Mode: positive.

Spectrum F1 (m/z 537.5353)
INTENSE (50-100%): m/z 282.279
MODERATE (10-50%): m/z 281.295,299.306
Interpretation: Likely N-[2-(hexadecanoylamino)ethyl]hexadecanamide, CCCCCCCCCCCCCCCC(=O)NCCNC(=O)CCCCCCCCCCCCCCC or a close isomer (C34H68N2O2, [M+H]+). Class: Fatty Acyls. Estimated probability 0.72. RT = 701 s.
Fragment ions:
  m/z 281.295 C18H37N2+
  m/z 282.279 C18H36NO+
  m/z 299.306 C18H39N2O+
Structure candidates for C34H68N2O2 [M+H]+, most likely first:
  N-[2-(hexadecanoylamino)ethyl]hexadecanamide, CCCCCCCCCCCCCCCC(=O)NCCNC(=O)CCCCCCCCCCCCCCC (72%)
  2-hexyl-N-[2-(2-hexyldecanoylamino)ethyl]decanamide, CCCCCCCCC(CCCCCC)C(=O)NCCNC(=O)C(CCCCCC)CCCCCCCC (4%)
  something else (24%)

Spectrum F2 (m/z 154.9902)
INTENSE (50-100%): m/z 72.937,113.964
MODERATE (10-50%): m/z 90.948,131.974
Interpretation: Reads as inorganic or metal-containing ion. Estimated probability 0.80. RT = 704 s

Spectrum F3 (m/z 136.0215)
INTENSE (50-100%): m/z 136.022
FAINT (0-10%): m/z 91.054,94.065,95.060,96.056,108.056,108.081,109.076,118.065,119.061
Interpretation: Tentative composition C7H6NS+. This scan alone may not settle the call. RT = 705 s

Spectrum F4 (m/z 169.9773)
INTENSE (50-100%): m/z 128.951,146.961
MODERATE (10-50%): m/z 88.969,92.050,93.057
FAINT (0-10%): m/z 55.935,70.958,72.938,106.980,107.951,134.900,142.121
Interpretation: Reads as inorganic or metal-containing ion. Estimated probability 0.80. RT = 705 s

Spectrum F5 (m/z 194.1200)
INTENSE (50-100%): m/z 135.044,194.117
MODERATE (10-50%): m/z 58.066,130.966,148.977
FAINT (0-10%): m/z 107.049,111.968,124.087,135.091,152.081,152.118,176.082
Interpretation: Formula: undetermined. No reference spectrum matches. RT = 706 s

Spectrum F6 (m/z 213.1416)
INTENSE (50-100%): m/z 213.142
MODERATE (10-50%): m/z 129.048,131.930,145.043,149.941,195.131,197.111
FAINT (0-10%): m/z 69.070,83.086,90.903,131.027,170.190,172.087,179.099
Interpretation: Losses from the precursor: H2O to 195.131. Formula: undetermined. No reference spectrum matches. RT = 706 s

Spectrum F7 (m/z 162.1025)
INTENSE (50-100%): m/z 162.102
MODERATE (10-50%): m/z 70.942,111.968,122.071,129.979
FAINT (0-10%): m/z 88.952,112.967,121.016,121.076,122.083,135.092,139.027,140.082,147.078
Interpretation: Ion formula C9H12N3+; adduct and structure open. This scan alone may not settle the call. RT = 706 s

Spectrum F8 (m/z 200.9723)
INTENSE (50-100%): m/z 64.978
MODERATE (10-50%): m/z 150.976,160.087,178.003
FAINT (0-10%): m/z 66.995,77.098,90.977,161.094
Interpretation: Reads as inorganic or metal-containing ion. Estimated probability 0.80. RT = 707 s

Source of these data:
Source: Mus musculus
MS platform: Q Exactive
Sample: material: six standard mix (sulfamethazine, sulfamethizole, sulfachloropyridazine, amitriptyline, coumarin 314); method: C18 reverse phase, positive mode, Q Exactive; run type: standard; strain: C57BL/6N
Project: ONR Primary - Stool
Keywords: GNPS, stool, sleep, metabolomics
Repository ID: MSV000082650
